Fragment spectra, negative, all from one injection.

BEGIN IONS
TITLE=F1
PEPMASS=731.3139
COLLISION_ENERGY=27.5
119.0504 920 C8H7O-
120.0538 51
163.0402 999 C9H7O3-
164.0434 50
325.0931 125 C15H17O8-
END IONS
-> Tentative composition C34H51O17-. Confidence 0.66.

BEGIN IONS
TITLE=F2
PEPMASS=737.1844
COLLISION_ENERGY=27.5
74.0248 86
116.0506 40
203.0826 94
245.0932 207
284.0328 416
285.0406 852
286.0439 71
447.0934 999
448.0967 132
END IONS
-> Ranked ion formulas (unconfirmed): C35H33N2O16- (98% of fragment height). Top candidate: [M-H]- of C35H34N2O16. If C35H33N2O16-: fragments: 447.0934 C21H19O11-, 285.0406 C15H9O6-, 245.0932 C13H13N2O3-, 203.0826 C11H11N2O2-, 116.0506 C8H6N-, 74.0248 C2H4NO2-.

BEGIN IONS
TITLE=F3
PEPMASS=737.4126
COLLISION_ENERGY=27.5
59.0139 66 C2H3O2-
61.9884 43
69.0345 36 C4H5O-
71.0139 67 C3H3O2-
101.0247 35 C4H5O3-
179.1078 74 C11H15O2-
197.1184 863 C11H17O3-
198.1223 44
241.1077 39 C12H17O5-
277.2174 308 C18H29O2-
737.4153 999 C39H61O13- (precursor)
END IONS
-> Ion C39H61O13-, likely [M-H]- of C39H62O13; structure open. Confidence 0.77.

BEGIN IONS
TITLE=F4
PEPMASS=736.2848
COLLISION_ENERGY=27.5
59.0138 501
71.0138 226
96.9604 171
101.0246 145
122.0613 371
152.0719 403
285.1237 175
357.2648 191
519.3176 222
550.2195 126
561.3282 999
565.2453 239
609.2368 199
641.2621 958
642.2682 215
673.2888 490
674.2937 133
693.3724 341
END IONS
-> Fragments with one fitting formula: 152.0719 C8H10NO2-, 122.0613 C7H8NO-, 101.0246 C4H5O3-, 71.0138 C3H3O2-, 59.0138 C2H3O2-.

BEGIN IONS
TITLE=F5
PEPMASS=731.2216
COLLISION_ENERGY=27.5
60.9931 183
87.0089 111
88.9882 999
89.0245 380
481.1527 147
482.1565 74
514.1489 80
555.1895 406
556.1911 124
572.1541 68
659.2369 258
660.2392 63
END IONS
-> Neutral losses: C6H8O6 to 555.1895. Fragments with one fitting formula: 89.0245 C3H5O3-, 87.0089 C3H3O3-. Ranked ion formulas (unconfirmed): C36H35N4O13- (96% of fragment height).

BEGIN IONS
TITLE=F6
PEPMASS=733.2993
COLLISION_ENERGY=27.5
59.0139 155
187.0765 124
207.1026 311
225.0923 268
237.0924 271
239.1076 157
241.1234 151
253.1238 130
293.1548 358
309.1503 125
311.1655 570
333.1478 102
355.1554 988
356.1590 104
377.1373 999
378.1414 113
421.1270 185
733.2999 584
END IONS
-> Fragments with one fitting formula: 59.0139 C2H3O2-.

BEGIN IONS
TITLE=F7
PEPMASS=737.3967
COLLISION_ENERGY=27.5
59.0139 999 C2H3O2-
71.0138 482 C3H3O2-
73.0295 83 C3H5O2-
85.0296 166 C4H5O2-
89.0245 319 C3H5O3-
95.0137 54 C5H3O2-
101.0244 276 C4H5O3-
113.0247 291 C5H5O3-
119.0351 104 C4H7O4-
143.0351 51 C6H7O4-
161.0457 82 C6H9O5-
179.0563 49 C6H11O6-
561.3260 54
633.3867 580 C32H57O12-
634.3898 117
651.3962 460 C32H59O13-
652.4000 111
693.4045 148
END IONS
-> Ion C35H61O16-, likely [M-H]- of C35H62O16; structure open. Confidence 0.87.

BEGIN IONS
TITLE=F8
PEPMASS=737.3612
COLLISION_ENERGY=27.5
59.0138 318 C2H3O2-
71.0138 146 C3H3O2-
73.0295 54 C3H5O2-
85.0296 56 C4H5O2-
89.0245 40 C3H5O3-
96.9603 87
101.0245 72 C4H5O3-
339.2542 54 C20H35O4-
357.2647 189 C20H37O5-
501.3069 77 C26H45O9-
519.3176 216 C26H47O10-
561.3282 999 C28H49O11-
562.3317 191
693.3714 200 C33H57O15-
694.3804 53
END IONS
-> Tentative composition C34H57O17-. Confidence 0.57.

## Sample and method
Source given for the study: Amorpha fruticosa
MS platform: Q Exactive
Data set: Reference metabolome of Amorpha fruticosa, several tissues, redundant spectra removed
